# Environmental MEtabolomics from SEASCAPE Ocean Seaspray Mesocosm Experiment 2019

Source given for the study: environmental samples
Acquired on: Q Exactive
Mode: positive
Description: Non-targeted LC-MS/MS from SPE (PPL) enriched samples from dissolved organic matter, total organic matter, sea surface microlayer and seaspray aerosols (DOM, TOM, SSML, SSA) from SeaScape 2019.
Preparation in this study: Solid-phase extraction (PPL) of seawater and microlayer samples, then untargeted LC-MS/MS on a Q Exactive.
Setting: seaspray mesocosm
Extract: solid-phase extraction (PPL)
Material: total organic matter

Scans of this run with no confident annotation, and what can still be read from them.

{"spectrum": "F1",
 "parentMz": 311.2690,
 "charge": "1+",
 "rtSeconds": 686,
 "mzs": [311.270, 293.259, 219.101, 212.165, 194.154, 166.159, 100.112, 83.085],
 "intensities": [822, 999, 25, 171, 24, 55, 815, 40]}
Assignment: [M+H]+ of C18H34N2O2; best candidate, uncertain: 1,8-diazacycloicosane-9,20-dione, O=C1CCCCCCCCCCC(=O)NCCCCCCN1.
Peaks: 311.270 = C18H35N2O2+ precursor | 293.259 = C18H33N2O+ | 212.165 = C12H22NO2+ | 166.159 = C11H20N+ | 100.112 = C6H14N+ | 83.085 = C6H11+
Candidates for C18H34N2O2 [M+H]+, with the chance of each: 1,8-diazacycloicosane-9,20-dione, O=C1CCCCCCCCCCC(=O)NCCCCCCN1 52% | other 48%

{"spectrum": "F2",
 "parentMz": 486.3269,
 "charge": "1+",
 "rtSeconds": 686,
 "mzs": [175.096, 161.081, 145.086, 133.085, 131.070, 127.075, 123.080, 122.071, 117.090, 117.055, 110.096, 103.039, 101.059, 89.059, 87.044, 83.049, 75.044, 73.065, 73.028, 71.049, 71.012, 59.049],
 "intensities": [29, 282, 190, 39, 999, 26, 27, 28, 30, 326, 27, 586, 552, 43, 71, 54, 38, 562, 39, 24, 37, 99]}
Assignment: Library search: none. Ranked ion formulas (unconfirmed): C22H48NO10+, score 0.51. Top candidate: [M+NH4]+ of C22H44O10. If C22H48NO10+: peaks explained: 161.081 C7H13O4+, 145.086 C7H13O3+, 131.070 C6H11O3+, 117.055 C5H9O3+, 103.039 C4H7O3+, 101.059 C5H9O2+, 89.059 C4H9O2+, 87.044 C4H7O2+, 83.049 C5H7O+, 73.065 C4H9O+, 59.049 C3H7O+.

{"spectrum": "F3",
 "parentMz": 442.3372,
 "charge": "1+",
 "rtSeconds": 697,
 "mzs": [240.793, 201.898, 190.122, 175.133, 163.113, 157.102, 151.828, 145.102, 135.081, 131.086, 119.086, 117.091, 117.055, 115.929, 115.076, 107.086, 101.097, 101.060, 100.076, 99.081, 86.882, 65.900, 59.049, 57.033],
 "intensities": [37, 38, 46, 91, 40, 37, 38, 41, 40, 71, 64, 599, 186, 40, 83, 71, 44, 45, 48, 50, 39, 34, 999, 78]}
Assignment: Likely PPG (7), CC(O)COC(C)COC(C)COC(C)COC(C)COC(C)COC(C)CO (C21H44O8, [M+NH4]+). Class: Organooxygen compounds.
Peaks: 190.122 = C12H16NO+ | 175.133 = C9H19O3+ | 145.102 = C11H13+ | 135.081 = C9H11O+ | 131.086 = C10H11+ | 117.091 = C6H13O2+ | 117.055 = C5H9O3+ | 115.076 = C6H11O2+ | 107.086 = C8H11+ | 101.097 = C6H13O+ | 101.060 = C5H9O2+ | 99.081 = C6H11O+ | 59.049 = C3H7O+ | 57.033 = C3H5O+
Candidates for C21H44O8 [M+NH4]+, with the chance of each: PPG (7), CC(O)COC(C)COC(C)COC(C)COC(C)COC(C)COC(C)CO 82% | CC(O)COCC(C)OCC(C)OCC(C)OCC(C)OCC(C)OCC(C)O 3% | other 15%

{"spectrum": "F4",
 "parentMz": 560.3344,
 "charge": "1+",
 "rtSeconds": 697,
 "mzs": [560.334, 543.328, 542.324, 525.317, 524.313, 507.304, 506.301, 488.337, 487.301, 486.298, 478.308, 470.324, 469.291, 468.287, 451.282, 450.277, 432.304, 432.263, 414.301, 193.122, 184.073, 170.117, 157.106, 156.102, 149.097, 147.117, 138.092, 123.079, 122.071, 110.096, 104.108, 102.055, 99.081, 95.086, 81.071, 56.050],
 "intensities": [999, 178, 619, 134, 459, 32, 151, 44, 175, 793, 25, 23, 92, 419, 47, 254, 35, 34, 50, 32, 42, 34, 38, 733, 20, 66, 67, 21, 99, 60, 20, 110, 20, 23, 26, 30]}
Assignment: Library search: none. Formula: undetermined. Mass differences fit H2O to 542.324, 2 H2O to 524.313. Fragments with one fitting formula: 156.102 C8H14NO2+, 147.117 C11H15+, 138.092 C8H12NO+, 122.071 C6H8N3+, 110.096 C7H12N+, 102.055 C4H8NO2+.

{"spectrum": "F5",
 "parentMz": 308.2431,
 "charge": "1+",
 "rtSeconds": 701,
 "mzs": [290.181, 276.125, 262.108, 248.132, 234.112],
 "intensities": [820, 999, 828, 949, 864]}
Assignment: Ion formula probably C15H34NO5+. Another ion of the same compound would help confirm this.

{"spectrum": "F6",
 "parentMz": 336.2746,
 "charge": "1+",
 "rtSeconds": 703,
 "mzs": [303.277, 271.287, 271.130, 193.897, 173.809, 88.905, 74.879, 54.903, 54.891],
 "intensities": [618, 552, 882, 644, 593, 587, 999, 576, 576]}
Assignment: Composition C17H38NO5+; not identified further. This scan alone may not settle the call.

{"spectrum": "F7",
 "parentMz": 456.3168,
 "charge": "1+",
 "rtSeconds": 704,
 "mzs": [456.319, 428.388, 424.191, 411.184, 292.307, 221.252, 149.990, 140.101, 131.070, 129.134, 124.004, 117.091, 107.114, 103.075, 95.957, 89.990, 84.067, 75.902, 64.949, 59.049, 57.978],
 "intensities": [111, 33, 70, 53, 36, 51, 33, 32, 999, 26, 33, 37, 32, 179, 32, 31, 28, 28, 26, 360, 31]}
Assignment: C21H46NO9+; most likely C21H42O9 as [M+NH4]+. No structure assigned. This scan alone may not settle the call.
Peaks: 456.319 = C21H46NO9+ precursor | 131.070 = C6H11O3+ | 103.075 = C5H11O2+ | 59.049 = C3H7O+
Candidates for C21H42O9 [M+NH4]+, with the chance of each: CC(O)COC(C)COC(C)COC(C)COC(C)COC(C)COC(C)C(=O)O (in silico) 11% | CC(O)COC(C)COC(C)COC(C)COC(C)COC(C)COCCC(=O)O 4% | other 85%

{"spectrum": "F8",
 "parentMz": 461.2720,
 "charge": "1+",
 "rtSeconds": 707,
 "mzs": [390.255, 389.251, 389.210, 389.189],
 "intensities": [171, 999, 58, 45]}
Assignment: C21H42NaO9+; most likely C21H42O9 as [M+Na]+. No structure assigned.
Peaks: 389.251 = C18H38NaO7+
Candidates for C21H42O9 [M+Na]+, with the chance of each: CC(O)COC(C)COC(C)COC(C)COC(C)COC(C)COCCC(=O)O 24% | CC(O)COC(C)COC(C)COC(C)COC(C)COC(C)COC(C)C(=O)O (in silico) 11% | other 65%

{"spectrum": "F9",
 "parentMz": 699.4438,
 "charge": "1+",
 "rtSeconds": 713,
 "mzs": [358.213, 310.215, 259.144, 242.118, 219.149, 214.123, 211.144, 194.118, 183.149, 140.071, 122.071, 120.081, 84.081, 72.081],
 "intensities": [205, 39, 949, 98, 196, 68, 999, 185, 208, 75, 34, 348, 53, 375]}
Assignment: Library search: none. Ranked ion formulas (unconfirmed): C36H63N2O11+, score 0.12. Fragments with one fitting formula: 140.071 C7H10NO2+, 120.081 C8H10N+, 84.081 C5H10N+, 72.081 C4H10N+. Often a marker: 120.081 (phenylalanine immonium); isomers are possible.

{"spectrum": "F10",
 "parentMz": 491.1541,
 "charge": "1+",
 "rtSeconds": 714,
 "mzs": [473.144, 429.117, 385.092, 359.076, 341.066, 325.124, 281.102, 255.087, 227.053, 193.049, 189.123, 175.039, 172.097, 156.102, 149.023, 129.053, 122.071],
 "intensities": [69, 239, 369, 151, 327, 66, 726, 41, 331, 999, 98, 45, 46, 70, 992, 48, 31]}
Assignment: Ion formula probably C24H27O11+. Another ion of the same compound would help confirm this.
Peaks: 473.144 = C24H25O10+ | 429.117 = C22H21O9+ | 385.092 = C20H17O8+ | 359.076 = C18H15O8+ | 341.066 = C18H13O7+ | 281.102 = C14H17O6+ | 193.049 = C10H9O4+ | 175.039 = C10H7O3+ | 149.023 = C8H5O3+

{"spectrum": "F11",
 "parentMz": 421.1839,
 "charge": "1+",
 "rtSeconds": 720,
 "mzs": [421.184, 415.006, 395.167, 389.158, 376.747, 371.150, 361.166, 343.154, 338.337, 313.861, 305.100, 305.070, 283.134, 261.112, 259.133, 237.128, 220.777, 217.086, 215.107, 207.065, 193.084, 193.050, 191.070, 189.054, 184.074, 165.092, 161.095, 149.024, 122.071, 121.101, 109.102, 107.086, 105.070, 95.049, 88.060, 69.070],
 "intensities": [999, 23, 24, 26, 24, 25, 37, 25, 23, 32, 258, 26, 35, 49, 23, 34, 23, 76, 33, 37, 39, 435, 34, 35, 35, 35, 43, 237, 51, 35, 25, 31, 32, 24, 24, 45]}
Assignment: Ion formula probably C20H30NaO8+. This scan alone may not settle the call.
Peaks: 421.184 = C20H30NaO8+ precursor | 395.167 = C18H28NaO8+ | 389.158 = C19H26NaO7+ | 343.154 = C20H23O5+ | 305.100 = C14H18NaO6+ | 261.112 = C15H17O4+ | 259.133 = C16H19O3+ | 237.128 = C17H17O+ | 217.086 = C13H13O3+ | 215.107 = C14H15O2+ | 207.065 = C11H11O4+ | 193.084 = C9H14NaO3+ | 193.050 = C10H9O4+ | 191.070 = C11H11O3+ | 189.054 = C11H9O3+ | 165.092 = C10H13O2+ | 161.095 = C11H13O+ | 149.024 = C8H5O3+ | 121.101 = C9H13+ | 109.102 = C8H13+ | 107.086 = C8H11+ | 105.070 = C8H9+ | 95.049 = C6H7O+ | 69.070 = C5H9+

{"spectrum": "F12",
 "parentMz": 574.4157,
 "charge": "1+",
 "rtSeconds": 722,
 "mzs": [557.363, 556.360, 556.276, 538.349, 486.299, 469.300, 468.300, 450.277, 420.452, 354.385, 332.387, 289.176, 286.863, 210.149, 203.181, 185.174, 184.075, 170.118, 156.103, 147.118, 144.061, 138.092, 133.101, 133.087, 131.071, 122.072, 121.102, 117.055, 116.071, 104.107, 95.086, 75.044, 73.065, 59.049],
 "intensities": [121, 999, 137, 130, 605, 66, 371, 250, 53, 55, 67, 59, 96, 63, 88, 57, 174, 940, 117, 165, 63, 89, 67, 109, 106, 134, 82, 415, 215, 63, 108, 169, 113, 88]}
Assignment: Composition C27H60NO11+; not identified further. This scan alone may not settle the call.

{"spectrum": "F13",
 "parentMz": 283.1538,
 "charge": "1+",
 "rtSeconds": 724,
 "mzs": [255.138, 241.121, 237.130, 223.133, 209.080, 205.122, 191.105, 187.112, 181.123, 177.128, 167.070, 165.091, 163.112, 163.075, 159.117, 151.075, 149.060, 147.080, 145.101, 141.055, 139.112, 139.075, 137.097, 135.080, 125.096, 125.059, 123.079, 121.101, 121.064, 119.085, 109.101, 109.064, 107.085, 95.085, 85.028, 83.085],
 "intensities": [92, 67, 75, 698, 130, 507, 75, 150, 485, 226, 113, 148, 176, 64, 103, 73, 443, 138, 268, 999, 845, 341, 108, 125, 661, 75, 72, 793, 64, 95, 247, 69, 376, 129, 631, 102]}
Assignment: C15H23O5+; most likely C15H22O5 as [M+H]+. No structure assigned.
Peaks: 223.133 = C13H19O3+ | 209.080 = C11H13O4+ | 205.122 = C13H17O2+ | 191.105 = C12H15O2+ | 187.112 = C13H15O+ | 181.123 = C11H17O2+ | 177.128 = C12H17O+ | 167.070 = C9H11O3+ | 165.091 = C10H13O2+ | 163.112 = C11H15O+ | 163.075 = C10H11O2+ | 159.117 = C12H15+ | 151.075 = C9H11O2+ | 149.060 = C9H9O2+ | 147.080 = C10H11O+ | 145.101 = C11H13+ | 141.055 = C7H9O3+ | 139.112 = C9H15O+ | 139.075 = C8H11O2+ | 137.097 = C9H13O+ | 135.080 = C9H11O+ | 125.096 = C8H13O+ | 125.059 = C7H9O2+ | 123.079 = C8H11O+ | 121.101 = C9H13+ | 121.064 = C8H9O+ | 119.085 = C9H11+ | 109.101 = C8H13+ | 109.064 = C7H9O+ | 107.085 = C8H11+ | 95.085 = C7H11+ | 85.028 = C4H5O2+ | 83.085 = C6H11+

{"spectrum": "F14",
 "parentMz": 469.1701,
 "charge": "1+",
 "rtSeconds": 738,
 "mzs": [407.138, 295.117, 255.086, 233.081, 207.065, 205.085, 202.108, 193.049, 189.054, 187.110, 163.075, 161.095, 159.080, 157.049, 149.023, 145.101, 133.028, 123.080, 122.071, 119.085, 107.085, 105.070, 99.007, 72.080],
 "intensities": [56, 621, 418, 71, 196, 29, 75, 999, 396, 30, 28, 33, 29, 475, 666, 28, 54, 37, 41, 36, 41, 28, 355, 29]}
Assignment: C22H29O11+; most likely C22H28O11 as [M+H]+. No structure assigned.
Peaks: 295.117 = C15H19O6+ | 255.086 = C12H15O6+ | 233.081 = C13H13O4+ | 207.065 = C11H11O4+ | 193.049 = C10H9O4+ | 189.054 = C11H9O3+ | 157.049 = C7H9O4+ | 149.023 = C8H5O3+ | 133.028 = C8H5O2+ | 107.085 = C8H11+ | 99.007 = C4H3O3+

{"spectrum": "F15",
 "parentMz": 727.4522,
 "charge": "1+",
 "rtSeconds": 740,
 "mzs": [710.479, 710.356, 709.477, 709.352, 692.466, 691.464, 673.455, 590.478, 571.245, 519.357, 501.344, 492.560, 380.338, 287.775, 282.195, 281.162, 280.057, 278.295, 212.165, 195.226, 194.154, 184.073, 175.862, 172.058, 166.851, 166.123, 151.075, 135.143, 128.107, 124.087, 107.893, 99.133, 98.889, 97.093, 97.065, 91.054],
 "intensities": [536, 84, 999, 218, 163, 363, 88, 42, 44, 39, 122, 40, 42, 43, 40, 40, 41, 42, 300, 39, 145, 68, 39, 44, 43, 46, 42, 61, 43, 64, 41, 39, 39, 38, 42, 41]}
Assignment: Ion formula probably C41H63N2O9+. This scan alone may not settle the call.
